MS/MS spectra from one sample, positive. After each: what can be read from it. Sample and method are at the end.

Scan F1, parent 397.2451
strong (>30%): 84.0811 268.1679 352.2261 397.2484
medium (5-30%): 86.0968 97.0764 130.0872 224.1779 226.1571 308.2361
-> By mass alone: 97.0764 C5H9N2+, 86.0968 C5H12N+, 84.0811 C5H10N+. Commonly read as 86.0968 (leucine or isoleucine immonium), 84.0811 (lysine or pipecolate immonium), though other structures fit. Eluted at 1.4 min.

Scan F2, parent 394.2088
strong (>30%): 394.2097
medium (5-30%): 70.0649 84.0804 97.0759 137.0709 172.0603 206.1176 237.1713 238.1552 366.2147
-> Tentative composition C18H28N5O5+. Another ion of the same compound would help confirm this. Eluted at 2.0 min.
Annotated peaks: 70.0649 C4H8N+ | 84.0804 C5H10N+ | 97.0759 C5H9N2+ | 137.0709 C7H9N2O+ | 172.0603 C7H10NO4+ | 206.1176 C12H16NO2+ | 237.1713 C12H21N4O+ | 238.1552 C12H20N3O2+ | 394.2097 C18H28N5O5+ precursor

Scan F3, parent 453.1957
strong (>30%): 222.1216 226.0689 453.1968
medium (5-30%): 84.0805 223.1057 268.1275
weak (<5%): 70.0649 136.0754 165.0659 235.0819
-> Tentative formulas, best first: C18H30N4NaO8+, score 0.11. By mass alone: 84.0805 C5H10N+. Eluted at 2.2 min.

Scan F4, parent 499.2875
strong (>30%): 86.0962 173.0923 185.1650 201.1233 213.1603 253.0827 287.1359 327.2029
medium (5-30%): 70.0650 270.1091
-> Tentative composition C22H39N6O7+. Eluted at 2.4 min.
Structure candidates for C22H38N6O7 [M+H]+, most likely first: CC(NC(=O)C(NC(=O)CNC(=O)C(N)C(C)C)C(C)C)C(=O)N1CCCC1C(=O)NCC(=O)O: 0.17 | CCC(C)C(NC(=O)C(NC(=O)C(N)CC(N)=O)C(C)C)C(=O)N1CCCC1C(=O)NCC(=O)O (in silico): 0.05 | other: 0.78
Annotated peaks: 70.0650 C4H8N+ | 86.0962 C5H12N+ | 173.0923 C7H13N2O3+ | 185.1650 C10H21N2O+ | 201.1233 C9H17N2O3+ | 213.1603 C11H21N2O2+ | 253.0827 C12H9N6O+ | 270.1091 C11H16N3O5+ | 287.1359 C13H21NO6+• | 327.2029 C15H27N4O4+

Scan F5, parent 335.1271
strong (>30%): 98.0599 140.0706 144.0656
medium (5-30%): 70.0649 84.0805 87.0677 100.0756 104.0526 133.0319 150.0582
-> Tentative formulas, best first: C13H23N2O6S+, score 0.67. The first would be C13H22N2O6S as [M+H]+. If C13H23N2O6S+: main product ions: 150.0582 C5H12NO2S+, 144.0656 C6H10NO3+, 140.0706 C7H10NO2+, 133.0319 C5H9O2S+, 104.0526 C4H10NS+, 100.0756 C5H10NO+, 98.0599 C5H8NO+, 84.0805 C5H10N+, 70.0649 C4H8N+. Eluted at 2.1 min.

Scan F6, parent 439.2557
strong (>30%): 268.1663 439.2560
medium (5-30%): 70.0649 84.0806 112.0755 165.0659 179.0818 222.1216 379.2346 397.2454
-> Tentative composition C21H35N4O6+. Another ion of the same compound would help confirm this. Eluted at 2.1 min.
Annotated peaks: 70.0649 C4H8N+ | 84.0806 C5H10N+ | 112.0755 C6H10NO+ | 165.0659 C8H9N2O2+ | 179.0818 C9H11N2O2+ | 439.2560 C21H35N4O6+ precursor

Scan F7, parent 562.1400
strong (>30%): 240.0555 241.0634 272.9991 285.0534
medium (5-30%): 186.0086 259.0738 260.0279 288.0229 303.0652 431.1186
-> Unassigned. Eluted at 1.8 min.

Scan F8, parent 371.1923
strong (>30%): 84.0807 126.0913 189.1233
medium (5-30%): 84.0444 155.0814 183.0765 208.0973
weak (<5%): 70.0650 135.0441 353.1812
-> Likely formula C16H26N4O6 ([M+H]+, ion C16H27N4O6+). Eluted at 1.9 min.
Annotated peaks: 70.0650 C4H8N+ | 84.0444 C4H6NO+ | 84.0807 C5H10N+ | 126.0913 C7H12NO+ | 135.0441 C8H7O2+ | 155.0814 C7H11N2O2+ | 183.0765 C8H11N2O3+ | 189.1233 C8H17N2O3+ | 208.0973 C11H14NO3+

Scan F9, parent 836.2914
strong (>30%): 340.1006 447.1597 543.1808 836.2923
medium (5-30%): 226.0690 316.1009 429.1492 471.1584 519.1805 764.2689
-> Likely formula C32H51N3O21 ([M+Na]+, ion C32H51N3NaO21+). Class: Organooxygen compounds. Another ion of the same compound would help confirm this. Eluted at 2.2 min.
Annotated peaks: 226.0690 C8H13NNaO5+ | 316.1009 C11H19NNaO8+ | 340.1006 C13H19NNaO8+ | 471.1584 C18H28N2NaO11+ | 836.2923 C32H51N3NaO21+ precursor

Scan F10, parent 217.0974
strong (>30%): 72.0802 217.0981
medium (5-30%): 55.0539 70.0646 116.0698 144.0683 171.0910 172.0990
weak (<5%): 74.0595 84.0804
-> Composition C12H13N2O2+; not identified further. Eluted at 2.0 min.
Structure candidates for C12H12N2O2 [M+H]+, most likely first: O=C(O)C1CCC2=Nc3ccccc3CN21: 0.19 | 2-[4-(1H-imidazol-2-yl)phenyl]propanoic acid, CC(C(=O)O)c1ccc(-c2ncc[nH]2)cc1: 0.06 | other: 0.75
Annotated peaks: 55.0539 C4H7+ | 70.0646 C4H8N+ | 74.0595 C3H8NO+ | 144.0683 C9H8N2+• | 171.0910 C11H11N2+ | 172.0990 C11H12N2+• | 217.0981 C12H13N2O2+ precursor

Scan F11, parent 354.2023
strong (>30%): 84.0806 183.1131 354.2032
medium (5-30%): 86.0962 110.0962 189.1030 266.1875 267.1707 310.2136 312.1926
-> Tentative composition C17H28N3O5+. Eluted at 2.3 min.
Annotated peaks: 84.0806 C5H10N+ | 86.0962 C5H12N+ | 110.0962 C7H12N+ | 183.1131 C9H15N2O2+ | 266.1875 C16H26O3+• | 267.1707 C14H23N2O3+ | 354.2032 C17H28N3O5+ precursor

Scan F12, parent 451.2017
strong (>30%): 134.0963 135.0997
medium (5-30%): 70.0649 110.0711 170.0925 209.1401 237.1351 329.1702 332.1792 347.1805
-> By mass alone: 170.0925 C7H12N3O2+, 134.0963 C9H12N+, 110.0711 C5H8N3+, 70.0649 C4H8N+. Eluted at 2.2 min.

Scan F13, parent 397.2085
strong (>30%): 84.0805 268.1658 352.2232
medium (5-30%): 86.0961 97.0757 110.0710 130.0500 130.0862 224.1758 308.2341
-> Tentative composition C18H29N4O6+. Eluted at 1.4 min.
Annotated peaks: 84.0805 C5H10N+ | 86.0961 C5H12N+ | 97.0757 C5H9N2+ | 110.0710 C5H8N3+ | 130.0500 C5H8NO3+ | 130.0862 C6H12NO2+ | 224.1758 C12H22N3O+ | 268.1658 C13H22N3O3+

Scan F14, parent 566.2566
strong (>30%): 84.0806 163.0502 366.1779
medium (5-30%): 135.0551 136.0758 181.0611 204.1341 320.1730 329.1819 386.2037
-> By mass alone: 136.0758 C8H10NO+, 84.0806 C5H10N+. Commonly read as 136.0758 (tyrosine immonium), 84.0806 (lysine or pipecolate immonium), though other structures fit. Eluted at 2.0 min.

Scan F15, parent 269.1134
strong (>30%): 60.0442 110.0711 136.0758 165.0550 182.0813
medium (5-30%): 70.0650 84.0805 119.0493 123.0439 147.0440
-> Likely Ser-Tyr, NC(CO)C(=O)NC(Cc1ccc(O)cc1)C(=O)O or a close isomer (C12H16N2O5, [M+H]+). Class: Carboxylic acids and derivatives. Eluted at 1.4 min.
Structure candidates for C12H16N2O5 [M+H]+, most likely first: Ser-Tyr, NC(CO)C(=O)NC(Cc1ccc(O)cc1)C(=O)O: 0.72 | other: 0.28
Annotated peaks: 60.0442 C2H6NO+ | 70.0650 C4H8N+ | 84.0805 C5H10N+ | 119.0493 C8H7O+ | 123.0439 C7H7O2+ | 136.0758 C8H10NO+ | 147.0440 C9H7O2+ | 165.0550 C9H9O3+ | 182.0813 C9H12NO3+

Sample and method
Source: Amycolatopsis japonicum
Instrument: Orbitrap ID-X
Preparation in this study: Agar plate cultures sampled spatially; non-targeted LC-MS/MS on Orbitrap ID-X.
This injection: genotype: EDDS gene deletion mutant; setting: agar plate
Study: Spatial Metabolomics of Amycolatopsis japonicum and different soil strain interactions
